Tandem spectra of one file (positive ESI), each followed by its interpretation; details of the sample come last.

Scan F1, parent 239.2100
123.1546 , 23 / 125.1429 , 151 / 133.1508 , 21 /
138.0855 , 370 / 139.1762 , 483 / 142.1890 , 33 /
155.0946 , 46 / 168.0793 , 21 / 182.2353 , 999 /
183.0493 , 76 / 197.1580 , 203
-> Ion formula probably C14H27N2O+. This scan alone may not settle the call. Some main peaks are unassigned, so the spectrum may be mixed. Eluted at 73.4 min.

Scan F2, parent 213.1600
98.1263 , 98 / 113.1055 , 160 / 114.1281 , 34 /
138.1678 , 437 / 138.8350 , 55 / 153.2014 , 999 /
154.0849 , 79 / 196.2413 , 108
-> Composition C11H21N2O2+; not identified further. This scan alone may not settle the call. Some main peaks are unassigned, so the spectrum may be mixed. Eluted at 73.5 min.

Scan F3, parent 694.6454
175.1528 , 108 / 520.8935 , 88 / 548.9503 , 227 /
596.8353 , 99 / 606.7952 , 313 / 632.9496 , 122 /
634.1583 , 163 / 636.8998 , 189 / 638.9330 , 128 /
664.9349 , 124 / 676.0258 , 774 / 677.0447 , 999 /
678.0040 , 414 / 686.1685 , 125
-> Ion formula probably C47H84NO2+. This ion alone may not settle the call. Eluted at 73.5 min.

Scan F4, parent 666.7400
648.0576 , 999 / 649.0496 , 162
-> Likely inorganic or metal-containing ion. This scan alone may not settle the call. Confidence 0.69. Eluted at 73.7 min.

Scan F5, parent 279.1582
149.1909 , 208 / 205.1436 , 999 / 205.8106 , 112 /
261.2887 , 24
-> Ion formula probably C16H23O4+. Eluted at 73.7 min.

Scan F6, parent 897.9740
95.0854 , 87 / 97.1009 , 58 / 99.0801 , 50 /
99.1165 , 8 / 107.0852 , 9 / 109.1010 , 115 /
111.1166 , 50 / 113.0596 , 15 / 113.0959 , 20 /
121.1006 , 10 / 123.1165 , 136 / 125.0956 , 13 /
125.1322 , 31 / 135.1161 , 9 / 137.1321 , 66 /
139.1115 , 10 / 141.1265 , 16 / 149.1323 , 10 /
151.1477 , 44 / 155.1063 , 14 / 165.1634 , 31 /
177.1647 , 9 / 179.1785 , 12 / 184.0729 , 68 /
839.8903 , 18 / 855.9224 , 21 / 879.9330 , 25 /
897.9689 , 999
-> Low-mass fragments fit 165.1634 C12H21+, 151.1477 C11H19+, 149.1323 C11H17+, 137.1321 C10H17+, 135.1161 C10H15+, 125.1322 C9H17+, 123.1165 C9H15+, 121.1006 C9H13+, 111.1166 C8H15+, 109.1010 C8H13+, 107.0852 C8H11+, 99.1165 C7H15+, 97.1009 C7H13+, 95.0854 C7H11+. Eluted at 73.8 min.

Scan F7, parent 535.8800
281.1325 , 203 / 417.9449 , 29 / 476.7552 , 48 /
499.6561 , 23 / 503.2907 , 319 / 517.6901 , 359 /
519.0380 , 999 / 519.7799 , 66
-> Likely siloxane background ion. This scan alone may not settle the call. Confidence 0.93. Eluted at 74.2 min.

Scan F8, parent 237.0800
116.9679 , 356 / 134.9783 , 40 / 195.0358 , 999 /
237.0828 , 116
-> Reads as calcium adduct ion (CaC8H21O3S+). Confidence 0.93. Eluted at 74.2 min.

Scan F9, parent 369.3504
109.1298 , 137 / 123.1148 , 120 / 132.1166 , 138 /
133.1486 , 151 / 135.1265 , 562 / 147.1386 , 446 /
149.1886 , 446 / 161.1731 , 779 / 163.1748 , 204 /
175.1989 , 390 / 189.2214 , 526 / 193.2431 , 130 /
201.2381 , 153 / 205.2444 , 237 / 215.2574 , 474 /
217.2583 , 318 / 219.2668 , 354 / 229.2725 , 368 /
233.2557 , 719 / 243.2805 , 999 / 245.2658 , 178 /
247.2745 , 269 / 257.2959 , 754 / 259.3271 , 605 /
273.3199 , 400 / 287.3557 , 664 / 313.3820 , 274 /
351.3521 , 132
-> Composition C27H45+; not identified further. This scan alone may not settle the call. Some main peaks are unassigned, so the spectrum may be mixed. Eluted at 74.3 min.

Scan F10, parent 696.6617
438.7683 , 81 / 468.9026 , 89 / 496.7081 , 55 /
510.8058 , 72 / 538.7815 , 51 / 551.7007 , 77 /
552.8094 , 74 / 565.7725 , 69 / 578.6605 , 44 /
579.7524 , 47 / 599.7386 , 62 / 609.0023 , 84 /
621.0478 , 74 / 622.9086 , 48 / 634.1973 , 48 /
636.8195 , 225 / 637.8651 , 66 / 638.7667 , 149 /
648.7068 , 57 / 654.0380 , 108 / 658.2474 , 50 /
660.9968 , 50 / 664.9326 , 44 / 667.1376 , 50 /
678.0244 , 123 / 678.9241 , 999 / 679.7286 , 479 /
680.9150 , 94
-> Ion formula probably C47H86NO2+. This scan alone may not settle the call. Eluted at 74.3 min.

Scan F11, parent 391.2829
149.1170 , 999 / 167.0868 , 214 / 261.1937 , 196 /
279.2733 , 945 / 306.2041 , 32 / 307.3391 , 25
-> Ion formula probably C24H39O4+. This scan alone may not settle the call. Eluted at 74.4 min.

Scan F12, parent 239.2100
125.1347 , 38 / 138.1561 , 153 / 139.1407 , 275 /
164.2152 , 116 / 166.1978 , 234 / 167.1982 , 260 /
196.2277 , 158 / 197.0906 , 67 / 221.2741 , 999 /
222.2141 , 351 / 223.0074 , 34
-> Composition C14H27N2O+; not identified further. This scan alone may not settle the call. Some main peaks are unassigned, so the spectrum may be mixed. Eluted at 74.4 min.

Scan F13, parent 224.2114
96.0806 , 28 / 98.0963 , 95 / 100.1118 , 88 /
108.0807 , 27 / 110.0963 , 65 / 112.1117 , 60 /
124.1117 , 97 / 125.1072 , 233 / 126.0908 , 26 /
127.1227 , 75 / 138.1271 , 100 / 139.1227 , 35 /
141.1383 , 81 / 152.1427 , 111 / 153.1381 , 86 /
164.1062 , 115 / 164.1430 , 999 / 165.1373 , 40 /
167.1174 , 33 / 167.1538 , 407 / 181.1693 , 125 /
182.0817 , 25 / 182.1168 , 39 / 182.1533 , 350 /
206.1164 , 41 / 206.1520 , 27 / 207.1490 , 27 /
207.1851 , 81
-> Ion C13H26N3+, likely [M+H]+ of C13H25N3; structure open. Confidence 0.87. Eluted at 74.5 min.
Candidates for C13H25N3 [M+H]+, with the chance of each: CC(C)C1N2CC3(C)CN1CC(C)(C2)C3N, p=11%; other, p=89%
Fragment ions: m/z 98.0963 C6H12N+; m/z 100.1118 C6H14N+; m/z 110.0963 C7H12N+; m/z 112.1117 C7H14N+; m/z 124.1117 C8H14N+; m/z 125.1072 C7H13N2+; m/z 127.1227 C7H15N2+; m/z 138.1271 C9H16N+; m/z 141.1383 C8H17N2+; m/z 152.1427 C10H18N+; m/z 153.1381 C9H17N2+; m/z 164.1430 C11H18N+; m/z 165.1373 C10H17N2+; m/z 167.1538 C10H19N2+; m/z 181.1693 C11H21N2+; m/z 207.1851 C13H23N2+

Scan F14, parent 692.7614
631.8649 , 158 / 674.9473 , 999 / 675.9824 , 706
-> Likely inorganic or metal-containing ion. This scan alone may not settle the call. Confidence 0.77. Eluted at 74.7 min.

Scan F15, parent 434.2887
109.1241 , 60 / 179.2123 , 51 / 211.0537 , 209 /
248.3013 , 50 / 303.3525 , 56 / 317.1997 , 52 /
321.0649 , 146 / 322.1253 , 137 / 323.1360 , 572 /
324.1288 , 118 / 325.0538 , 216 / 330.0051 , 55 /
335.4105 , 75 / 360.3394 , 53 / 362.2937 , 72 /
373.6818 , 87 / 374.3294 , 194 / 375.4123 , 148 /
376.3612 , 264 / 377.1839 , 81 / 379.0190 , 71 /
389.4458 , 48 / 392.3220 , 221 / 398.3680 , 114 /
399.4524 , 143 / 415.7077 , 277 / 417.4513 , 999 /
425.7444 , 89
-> Ion formula probably C25H40NO5+. Some main peaks are unassigned, so the spectrum may be mixed. Eluted at 74.8 min.

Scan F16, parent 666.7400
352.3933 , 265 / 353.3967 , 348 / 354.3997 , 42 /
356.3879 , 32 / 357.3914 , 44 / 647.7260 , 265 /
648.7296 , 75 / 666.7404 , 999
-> Likely inorganic or metal-containing ion. This scan alone may not settle the call. Confidence 0.71. Eluted at 74.8 min.

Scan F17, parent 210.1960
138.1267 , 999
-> Ion C12H24N3+, likely [M+H]+ of C12H23N3; structure open. Confidence 0.79. Eluted at 75.1 min.
Candidates for C12H23N3 [M+H]+, with the chance of each: CC(CN1CCC2CCCCC21)C(=N)N, p=7%; CC(CN1CCCC2CCCC21)C(=N)N, p=4%; other, p=89%
Fragment ions: m/z 138.1267 C9H16N+

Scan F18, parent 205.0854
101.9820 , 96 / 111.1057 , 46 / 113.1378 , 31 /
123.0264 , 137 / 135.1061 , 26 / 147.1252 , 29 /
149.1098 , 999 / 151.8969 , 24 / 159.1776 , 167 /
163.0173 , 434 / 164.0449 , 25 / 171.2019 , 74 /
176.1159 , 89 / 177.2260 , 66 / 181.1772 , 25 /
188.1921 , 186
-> Ion formula probably C12H13O3+. This scan alone may not settle the call. Some main peaks are unassigned, so the spectrum may be mixed. Eluted at 75.1 min.

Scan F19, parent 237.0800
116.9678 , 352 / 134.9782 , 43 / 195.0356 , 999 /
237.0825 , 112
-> Reads as calcium adduct ion (CaC8H21O3S+). Confidence 0.93. Eluted at 75.3 min.

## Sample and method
Organism or sample type: Homo sapiens
Acquired on: LTQ Orbitrap Velos
This injection: material: primary human airway epithelial cells; time: 0 h; treatment: mock infection; method: lipidomics LC-MS/MS positive mode, HSS T3 column, LTQ Orbitrap Velos
Project: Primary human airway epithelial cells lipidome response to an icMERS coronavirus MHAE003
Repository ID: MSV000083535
